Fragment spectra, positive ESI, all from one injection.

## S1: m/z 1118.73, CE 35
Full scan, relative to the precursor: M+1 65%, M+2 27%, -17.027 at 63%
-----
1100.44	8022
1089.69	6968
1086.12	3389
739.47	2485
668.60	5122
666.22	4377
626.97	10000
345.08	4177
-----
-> Tentative composition C60H96N9O11+. Another ion of the same compound would help confirm this. It comes off at 20.2 min.

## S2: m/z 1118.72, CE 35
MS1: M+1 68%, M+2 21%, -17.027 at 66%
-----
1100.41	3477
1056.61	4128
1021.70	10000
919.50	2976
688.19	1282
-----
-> Tentative composition C60H96N9O11+. Another ion of the same compound would help confirm this. It comes off at 20.7 min.

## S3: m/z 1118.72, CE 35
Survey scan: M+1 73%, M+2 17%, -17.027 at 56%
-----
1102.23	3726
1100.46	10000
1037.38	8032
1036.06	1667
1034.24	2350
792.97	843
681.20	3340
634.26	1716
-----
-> Tentative composition C60H96N9O11+. Another ion of the same compound would help confirm this. It comes off at 20.6 min.

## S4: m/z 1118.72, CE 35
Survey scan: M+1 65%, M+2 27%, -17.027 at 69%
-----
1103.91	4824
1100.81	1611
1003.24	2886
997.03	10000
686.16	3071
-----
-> Tentative composition C60H96N9O11+. Another ion of the same compound would help confirm this. It comes off at 20.3 min.

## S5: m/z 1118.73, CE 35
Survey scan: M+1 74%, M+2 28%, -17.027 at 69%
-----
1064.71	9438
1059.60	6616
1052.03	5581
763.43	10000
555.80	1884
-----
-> [M+NH4]+ of C60H92N8O11; a weak lead is Aureobasidin A, CCC(C)C1NC(=O)C2CCCN2C(=O)C(Cc2ccccc2)N(C)C(=O)C(Cc2ccccc2)NC(=O)C(C(C)C)N(C)C(=O)C(C(C)CC)OC(=O)C(C(C)(C)O)N(C)C(=O)C(CC(C)C)NC(=O)C(C(C)C)N(C)C1=O or something close to it. Another ion of the same compound would help confirm this. It comes off at 20.5 min.

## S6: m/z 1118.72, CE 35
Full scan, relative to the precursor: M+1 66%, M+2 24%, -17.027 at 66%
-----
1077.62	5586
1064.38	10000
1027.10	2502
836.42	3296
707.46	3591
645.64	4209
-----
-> Tentative composition C60H96N9O11+. Another ion of the same compound would help confirm this. It comes off at 20.5 min.

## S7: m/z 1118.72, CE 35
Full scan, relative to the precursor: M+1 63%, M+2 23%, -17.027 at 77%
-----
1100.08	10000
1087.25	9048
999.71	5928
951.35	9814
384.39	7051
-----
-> Tentative composition C60H96N9O11+. Another ion of the same compound would help confirm this. It comes off at 20.3 min.

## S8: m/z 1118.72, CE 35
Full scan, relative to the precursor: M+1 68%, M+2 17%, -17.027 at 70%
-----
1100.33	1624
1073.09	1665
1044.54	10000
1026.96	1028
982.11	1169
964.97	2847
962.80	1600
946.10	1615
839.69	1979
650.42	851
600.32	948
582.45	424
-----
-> Tentative composition C60H96N9O11+. Another ion of the same compound would help confirm this. It comes off at 20.9 min.

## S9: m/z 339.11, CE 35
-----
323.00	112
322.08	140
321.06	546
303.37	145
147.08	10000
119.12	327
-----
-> Reads as siloxane background ion. This scan alone may not settle the call. It comes off at 20.2 min.

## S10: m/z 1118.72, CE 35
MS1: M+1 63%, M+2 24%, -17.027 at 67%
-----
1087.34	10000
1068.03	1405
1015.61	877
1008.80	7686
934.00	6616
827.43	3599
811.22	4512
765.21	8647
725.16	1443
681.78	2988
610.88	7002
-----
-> Tentative composition C60H96N9O11+. Another ion of the same compound would help confirm this. It comes off at 20.6 min.

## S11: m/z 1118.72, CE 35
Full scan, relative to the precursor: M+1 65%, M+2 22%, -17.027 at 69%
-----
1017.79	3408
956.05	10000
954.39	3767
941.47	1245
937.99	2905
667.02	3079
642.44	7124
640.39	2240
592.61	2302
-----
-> Tentative composition C60H96N9O11+. Another ion of the same compound would help confirm this. It comes off at 20.9 min.

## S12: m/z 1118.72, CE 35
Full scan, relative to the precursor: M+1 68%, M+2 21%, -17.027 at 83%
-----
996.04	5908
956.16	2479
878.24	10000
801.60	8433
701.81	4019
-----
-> Tentative composition C60H96N9O11+. Another ion of the same compound would help confirm this. It comes off at 20.7 min.

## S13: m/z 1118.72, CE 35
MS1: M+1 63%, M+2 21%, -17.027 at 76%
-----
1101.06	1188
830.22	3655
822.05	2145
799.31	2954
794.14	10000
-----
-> Tentative composition C60H96N9O11+. Another ion of the same compound would help confirm this. It comes off at 21.0 min.

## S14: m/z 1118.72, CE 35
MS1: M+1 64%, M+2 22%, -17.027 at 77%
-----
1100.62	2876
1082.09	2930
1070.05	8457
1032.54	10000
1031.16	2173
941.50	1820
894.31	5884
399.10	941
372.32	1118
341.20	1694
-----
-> Tentative composition C60H96N9O11+. Another ion of the same compound would help confirm this. It comes off at 20.4 min.

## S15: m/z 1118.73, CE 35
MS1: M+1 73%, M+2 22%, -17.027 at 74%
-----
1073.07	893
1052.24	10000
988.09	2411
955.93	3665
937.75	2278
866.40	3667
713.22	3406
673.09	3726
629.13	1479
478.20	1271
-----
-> Tentative composition C60H96N9O11+. Another ion of the same compound would help confirm this. It comes off at 20.7 min.

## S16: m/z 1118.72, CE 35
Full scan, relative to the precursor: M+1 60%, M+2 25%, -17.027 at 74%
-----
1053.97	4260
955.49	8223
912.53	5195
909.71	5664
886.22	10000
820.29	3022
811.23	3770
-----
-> Tentative composition C60H96N9O11+. Another ion of the same compound would help confirm this. It comes off at 20.5 min.

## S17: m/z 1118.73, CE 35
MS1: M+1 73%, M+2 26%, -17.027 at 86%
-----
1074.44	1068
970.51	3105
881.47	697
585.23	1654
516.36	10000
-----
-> Tentative composition C60H96N9O11+. Another ion of the same compound would help confirm this. It comes off at 21.0 min.

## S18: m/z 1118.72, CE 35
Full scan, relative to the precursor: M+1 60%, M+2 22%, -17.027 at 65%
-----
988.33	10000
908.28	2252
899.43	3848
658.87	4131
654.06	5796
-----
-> Tentative composition C60H96N9O11+. Another ion of the same compound would help confirm this. It comes off at 20.2 min.

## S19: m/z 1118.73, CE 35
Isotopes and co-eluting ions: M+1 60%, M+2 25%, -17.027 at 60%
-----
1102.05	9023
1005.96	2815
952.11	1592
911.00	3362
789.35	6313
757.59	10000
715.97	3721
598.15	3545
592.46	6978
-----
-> Tentative composition C60H96N9O11+. Another ion of the same compound would help confirm this. It comes off at 20.3 min.

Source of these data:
Source given for the study: Brassica oleracea var. capitata
Acquired on: LTQ-FT (Thermo Fisher Scientific)
Run details: cultivar: Kinkei201gou; organism: Brassica oleracea var. capitata; tissue: leaf
Project: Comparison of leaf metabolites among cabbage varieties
